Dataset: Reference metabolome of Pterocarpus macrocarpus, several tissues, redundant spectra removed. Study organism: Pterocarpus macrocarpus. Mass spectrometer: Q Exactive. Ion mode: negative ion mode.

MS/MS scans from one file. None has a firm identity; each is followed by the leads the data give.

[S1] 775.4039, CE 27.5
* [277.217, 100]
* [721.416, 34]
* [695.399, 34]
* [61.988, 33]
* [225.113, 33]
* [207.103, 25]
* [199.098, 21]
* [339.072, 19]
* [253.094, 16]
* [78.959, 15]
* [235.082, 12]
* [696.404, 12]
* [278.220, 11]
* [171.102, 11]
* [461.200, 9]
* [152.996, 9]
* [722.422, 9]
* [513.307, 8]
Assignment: No annotation.

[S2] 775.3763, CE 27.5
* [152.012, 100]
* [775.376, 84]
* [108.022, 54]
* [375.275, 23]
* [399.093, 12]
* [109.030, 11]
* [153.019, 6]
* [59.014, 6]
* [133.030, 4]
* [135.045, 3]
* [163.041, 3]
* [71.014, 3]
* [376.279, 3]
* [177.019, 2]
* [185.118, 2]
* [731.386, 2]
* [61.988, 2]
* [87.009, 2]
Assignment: By mass alone: 109.030 C6H5O2-, 59.014 C2H3O2-.

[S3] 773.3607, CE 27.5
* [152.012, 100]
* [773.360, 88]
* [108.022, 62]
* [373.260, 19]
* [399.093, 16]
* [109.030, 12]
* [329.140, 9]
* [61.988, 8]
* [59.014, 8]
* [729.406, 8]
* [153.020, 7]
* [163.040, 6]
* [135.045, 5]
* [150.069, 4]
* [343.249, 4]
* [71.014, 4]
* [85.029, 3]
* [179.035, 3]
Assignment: By mass alone: 109.030 C6H5O2-, 59.014 C2H3O2-.

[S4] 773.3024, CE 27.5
* [277.035, 100] C13H9O7-
* [112.988, 94] C4HO4-
* [119.050, 77] C8H7O-
* [333.207, 57] C20H29O4-
* [203.035, 43] C11H7O4-
* [163.040, 42] C9H7O3-
* [375.218, 41] C22H31O5-
* [59.014, 37] C2H3O2-
* [87.009, 35] C3H3O3-
* [145.030, 30] C9H5O2-
* [289.218, 27] C19H29O2-
* [61.988, 21]
* [71.014, 19] C3H3O2-
* [72.993, 15] C2HO3-
* [147.045, 14] C9H7O2-
* [315.197, 13] C20H27O3-
* [175.040, 12] C10H7O3-
* [278.038, 12]
Assignment: Tentative composition C39H49O16-.

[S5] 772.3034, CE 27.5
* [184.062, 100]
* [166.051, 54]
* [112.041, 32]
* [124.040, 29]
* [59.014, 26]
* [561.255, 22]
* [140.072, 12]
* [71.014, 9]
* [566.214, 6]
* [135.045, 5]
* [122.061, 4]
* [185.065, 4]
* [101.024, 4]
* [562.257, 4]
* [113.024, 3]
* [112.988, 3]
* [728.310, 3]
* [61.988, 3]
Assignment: By mass alone: 166.051 C8H8NO3-, 140.072 C7H10NO2-, 124.040 C6H6NO2-, 112.041 C5H6NO2-, 71.014 C3H3O2-, 59.014 C2H3O2-.

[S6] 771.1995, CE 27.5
* [300.027, 100] C15H8O7-•
* [271.025, 59]
* [771.199, 52] C33H39O21- (precursor)
* [255.030, 27]
* [301.034, 25]
* [609.146, 16]
* [151.004, 11]
* [243.030, 11] C13H7O5-
* [272.029, 7]
* [178.999, 7]
* [681.167, 6]
* [299.020, 5]
* [306.077, 5]
* [59.014, 3]
* [227.036, 3]
* [107.014, 3]
* [135.045, 3]
* [254.021, 3]
Assignment: [M-H]- of C33H40O21; a weak lead is CC1OC(OCC2OC(Oc3c(-c4ccc(O)c(O)c4)oc4cc(O)cc(O)c4c3=O)C(O)C(O)C2OC2OC(CO)C(O)C(O)C2O)C(O)C(O)C1O or something close to it. Class: Flavonoids.

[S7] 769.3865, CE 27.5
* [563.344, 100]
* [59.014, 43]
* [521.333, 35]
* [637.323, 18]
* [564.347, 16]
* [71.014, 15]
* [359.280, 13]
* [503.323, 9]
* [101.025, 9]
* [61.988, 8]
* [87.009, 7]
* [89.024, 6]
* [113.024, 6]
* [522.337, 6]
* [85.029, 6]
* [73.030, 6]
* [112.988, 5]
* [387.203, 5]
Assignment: By mass alone: 113.024 C5H5O3-, 101.025 C4H5O3-, 89.024 C3H5O3-, 87.009 C3H3O3-, 85.029 C4H5O2-, 73.030 C3H5O2-, 71.014 C3H3O2-, 59.014 C2H3O2-.

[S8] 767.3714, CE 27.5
* [61.988, 100]
* [309.207, 86] C18H29O4-
* [59.014, 47] C2H3O2-
* [397.135, 34] C15H25O12-
* [415.146, 31] C15H27O13-
* [291.196, 26] C18H27O3-
* [71.014, 26] C3H3O2-
* [112.988, 19] C4HO4-
* [89.025, 17] C3H5O3-
* [135.045, 16] C8H7O2-
* [101.024, 14] C4H5O3-
* [87.009, 13] C3H3O3-
* [197.118, 13] C11H17O3-
* [113.025, 12] C5H5O3-
* [73.030, 11] C3H5O2-
* [179.035, 9] C9H7O4-
* [519.330, 9]
* [167.035, 8] C8H7O4-
Assignment: Tentative composition C35H59O18-.

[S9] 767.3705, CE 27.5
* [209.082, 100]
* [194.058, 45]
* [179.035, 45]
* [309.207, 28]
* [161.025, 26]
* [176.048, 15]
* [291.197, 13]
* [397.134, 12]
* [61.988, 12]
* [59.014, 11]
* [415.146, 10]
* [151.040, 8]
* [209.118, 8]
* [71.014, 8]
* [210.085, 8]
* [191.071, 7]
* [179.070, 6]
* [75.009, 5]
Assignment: By mass alone: 151.040 C8H7O3-, 75.009 C2H3O3-, 71.014 C3H3O2-, 59.014 C2H3O2-.

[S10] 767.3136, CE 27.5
* [59.014, 100] C2H3O2-
* [223.134, 70] C13H19O3-
* [635.307, 50] C33H47O12-
* [429.176, 49]
* [267.124, 45] C14H19O5-
* [87.009, 37] C3H3O3-
* [369.155, 37]
* [71.014, 28] C3H3O2-
* [101.024, 27] C4H5O3-
* [207.103, 25] C12H15O3-
* [73.029, 24] C3H5O2-
* [83.014, 24] C4H3O2-
* [112.988, 23] C4HO4-
* [113.025, 23] C5H5O3-
* [561.328, 22]
* [415.150, 20] C33H19-
* [135.045, 18] C8H7O2-
* [149.009, 17] C4H5O6-
Assignment: Tentative composition C37H51O17-.

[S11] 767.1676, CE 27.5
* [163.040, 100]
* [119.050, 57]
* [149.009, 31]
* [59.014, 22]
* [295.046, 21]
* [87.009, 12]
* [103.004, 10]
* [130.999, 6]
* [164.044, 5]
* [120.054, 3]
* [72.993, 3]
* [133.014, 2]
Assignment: By mass alone: 119.050 C8H7O-, 103.004 C3H3O4-, 87.009 C3H3O3-, 59.014 C2H3O2-.

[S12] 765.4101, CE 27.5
* [765.410, 100] C37H65O14S- (precursor)
* [80.965, 71] HO3S-
* [225.007, 21] C6H9O7S-
* [94.981, 16] CH3O3S-
* [164.986, 14] C4H5O5S-
* [79.957, 12]
* [71.014, 7] C3H3O2-
* [152.986, 7] C3H5O5S-
* [148.992, 7] C4H5O4S-
* [134.976, 6] C3H3O4S-
* [78.986, 6] CH3O2S-
* [206.997, 3] C6H7O6S-
* [125.025, 3] C6H5O3-
* [106.981, 3] C2H3O3S-
* [183.139, 3] C11H19O2-
* [87.009, 3]
* [85.030, 2]
* [122.976, 2]
Assignment: Tentative composition C37H65O14S-.

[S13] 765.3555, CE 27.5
* [307.191, 100] C18H27O4-
* [289.181, 95] C18H25O3-
* [397.134, 63]
* [59.014, 61] C2H3O2-
* [415.146, 48] C15H27O13-
* [71.014, 46] C3H3O2-
* [112.988, 39] C4HO4-
* [101.024, 35] C4H5O3-
* [61.988, 34]
* [89.025, 32] C3H5O3-
* [209.118, 27]
* [87.009, 22] C3H3O3-
* [375.275, 22]
* [135.045, 19] C8H7O2-
* [245.193, 18] C17H25O-
* [113.024, 18] C5H5O3-
* [149.009, 13] C4H5O6-
* [73.029, 13] C3H5O2-
Assignment: Tentative composition C35H57O18-.

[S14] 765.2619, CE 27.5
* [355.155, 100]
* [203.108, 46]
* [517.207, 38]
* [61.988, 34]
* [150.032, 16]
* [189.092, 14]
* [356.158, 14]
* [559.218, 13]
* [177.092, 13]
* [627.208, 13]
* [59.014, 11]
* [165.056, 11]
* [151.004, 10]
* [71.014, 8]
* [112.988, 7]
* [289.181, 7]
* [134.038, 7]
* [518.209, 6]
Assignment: The ion is C36H45O18-.

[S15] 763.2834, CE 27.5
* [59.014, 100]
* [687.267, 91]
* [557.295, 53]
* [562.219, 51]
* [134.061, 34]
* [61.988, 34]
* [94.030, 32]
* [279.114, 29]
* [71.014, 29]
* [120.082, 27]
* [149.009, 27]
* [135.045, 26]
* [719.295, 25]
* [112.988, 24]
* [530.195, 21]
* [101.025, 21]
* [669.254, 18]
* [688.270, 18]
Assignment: Mass differences fit CO2 to 719.295. By mass alone: 120.082 C8H10N-, 101.025 C4H5O3-, 94.030 C5H4NO-, 71.014 C3H3O2-, 59.014 C2H3O2-.

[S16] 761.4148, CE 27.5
* [761.414, 100] C38H65O13S- (precursor)
* [80.965, 76] HO3S-
* [225.007, 18] C6H9O7S-
* [94.981, 16] CH3O3S-
* [164.986, 14] C4H5O5S-
* [79.957, 10]
* [71.014, 9] C3H3O2-
* [152.986, 8] C3H5O5S-
* [78.986, 7] CH3O2S-
* [148.991, 6] C4H5O4S-
* [122.976, 6] C2H3O4S-
* [134.976, 5] C3H3O4S-
* [125.024, 5] C6H5O3-
* [206.996, 4]
* [255.233, 4] C16H31O2-
* [85.029, 3] C4H5O2-
* [101.024, 3]
* [78.959, 3]
Assignment: A weak lead: SQDG 29:3;O, C38H66O13S, [M-H]-.

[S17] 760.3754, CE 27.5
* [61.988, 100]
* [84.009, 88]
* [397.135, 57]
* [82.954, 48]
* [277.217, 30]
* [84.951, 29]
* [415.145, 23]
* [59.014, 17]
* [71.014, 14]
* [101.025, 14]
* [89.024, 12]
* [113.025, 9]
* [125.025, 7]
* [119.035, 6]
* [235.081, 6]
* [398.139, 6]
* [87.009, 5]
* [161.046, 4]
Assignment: By mass alone: 125.025 C6H5O3-, 113.025 C5H5O3-, 101.025 C4H5O3-, 89.024 C3H5O3-, 87.009 C3H3O3-, 84.009 C3H2NO2-, 71.014 C3H3O2-, 59.014 C2H3O2-.

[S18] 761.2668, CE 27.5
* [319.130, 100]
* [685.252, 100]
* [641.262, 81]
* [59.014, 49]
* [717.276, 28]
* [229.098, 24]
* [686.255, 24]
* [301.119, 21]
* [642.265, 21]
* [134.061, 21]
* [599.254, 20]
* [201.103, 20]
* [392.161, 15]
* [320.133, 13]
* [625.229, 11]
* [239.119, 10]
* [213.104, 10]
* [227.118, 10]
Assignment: By mass alone: 134.061 C8H8NO-, 59.014 C2H3O2-.

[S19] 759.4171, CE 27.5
* [171.103, 100] C9H15O3-
* [309.207, 35]
* [61.988, 19]
* [291.197, 17] C18H27O3-
* [253.094, 11] C9H17O8-
* [197.118, 10] C11H17O3-
* [59.014, 8] C2H3O2-
* [235.082, 6]
* [172.105, 6]
* [71.014, 4] C3H3O2-
* [310.211, 3]
* [407.191, 3]
* [209.117, 3]
* [111.081, 2]
Assignment: Tentative composition C38H63O15-.

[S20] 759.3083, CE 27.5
* [465.270, 100]
* [135.045, 54] C8H7O2-
* [293.031, 46] C13H9O8-
* [179.035, 38] C9H7O4-
* [59.014, 36] C2H3O2-
* [597.276, 32] C26H45O15-
* [87.009, 25] C3H3O3-
* [303.218, 21] C16H31O5-
* [112.988, 20] C4HO4-
* [219.030, 19] C11H7O5-
* [161.024, 17] C9H5O3-
* [165.019, 16] C8H5O4-
* [133.030, 15] C8H5O2-
* [466.271, 14]
* [627.211, 14] C32H35O13-
* [149.009, 12] C4H5O6-
* [71.014, 11] C3H3O2-
* [195.066, 11] C10H11O4-
Assignment: Tentative composition C35H51O18-.

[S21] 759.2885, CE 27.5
* [683.272, 100]
* [59.014, 47] C2H3O2-
* [560.203, 39] C27H32N2O11-•
* [134.061, 39] C8H8NO-
* [592.230, 34] C31H34N3O9-
* [607.257, 33]
* [639.281, 31]
* [293.093, 27] C17H13N2O3-
* [684.275, 25]
* [152.012, 25] C7H4O4-•
* [122.061, 24] C7H8NO-
* [285.125, 24] C16H17N2O3-
* [96.960, 22]
* [651.247, 19]
* [546.186, 17]
* [295.109, 16] C17H15N2O3-
* [516.214, 15] C29H30N3O6-
* [715.288, 15]
Assignment: Likely formula C39H44N4O12 ([M-H]-, ion C39H43N4O12-). Class: Tetrapyrroles and derivatives.

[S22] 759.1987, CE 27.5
* [152.012, 100] C7H4O4-•
* [597.146, 97] C26H29O16-
* [108.022, 57] C6H4O2-•
* [197.046, 38] C9H9O5-
* [183.030, 33] C8H7O5-
* [182.022, 21] C8H6O5-•
* [399.093, 19]
* [598.149, 18]
* [759.199, 15] C32H39O21- (precursor)
* [121.030, 15] C7H5O2-
* [123.009, 15]
* [138.032, 13] C7H6O3-•
* [153.056, 12] C8H9O3-
* [109.030, 12] C6H5O2-
* [168.006, 9]
* [639.157, 7] C28H31O17-
* [107.014, 7]
* [139.040, 6] C7H7O3-
Assignment: Tentative composition C32H39O21-.

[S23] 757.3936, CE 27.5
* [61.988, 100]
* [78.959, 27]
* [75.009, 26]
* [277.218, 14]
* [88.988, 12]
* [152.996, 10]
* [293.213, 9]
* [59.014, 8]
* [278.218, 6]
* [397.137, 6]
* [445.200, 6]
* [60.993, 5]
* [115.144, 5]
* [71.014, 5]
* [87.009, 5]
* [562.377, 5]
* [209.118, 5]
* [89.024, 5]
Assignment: By mass alone: 87.009 C3H3O3-, 75.009 C2H3O3-, 71.014 C3H3O2-, 59.014 C2H3O2-.

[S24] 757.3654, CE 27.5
* [152.012, 100] C7H4O4-•
* [757.365, 83] C37H57O16- (precursor)
* [108.022, 57] C6H4O2-•
* [713.412, 57]
* [59.014, 25] C2H3O2-
* [150.069, 20] C9H10O2-•
* [714.416, 18]
* [357.265, 14] C20H37O5-
* [508.340, 13]
* [399.093, 12]
* [163.077, 12] C10H11O2-
* [509.354, 11]
* [179.108, 10] C11H15O2-
* [71.014, 10] C3H3O2-
* [329.234, 10] C18H33O5-
* [61.988, 10]
* [109.030, 9] C6H5O2-
* [135.046, 9] C8H7O2-
Assignment: Tentative composition C37H57O16-.
Ranked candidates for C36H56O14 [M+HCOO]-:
digitalin, COC1C(O)C(OC2CCC3(C)C(CCC4C3CCC3(C)C(C5=CC(=O)OC5)C(O)CC43O)C2)OC(C)C1OC1OC(CO)C(O)C(O)C1O, p=0.19
not listed, p=0.81

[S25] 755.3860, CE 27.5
* [711.396, 100] C37H59O13- (CO2 lost)
* [150.069, 33] C9H10O2-•
* [59.014, 28] C2H3O2-
* [507.331, 27]
* [712.400, 24]
* [179.108, 19] C11H15O2-
* [327.217, 16]
* [61.988, 14]
* [506.325, 14]
* [163.077, 14] C10H11O2-
* [163.040, 13] C9H7O3-
* [119.050, 12] C8H7O-
* [71.014, 10] C3H3O2-
* [112.988, 10] C4HO4-
* [164.084, 10]
* [101.024, 6] C4H5O3-
* [113.025, 6] C5H5O3-
* [135.045, 6] C8H7O2-
Assignment: Tentative composition C38H59O15-.
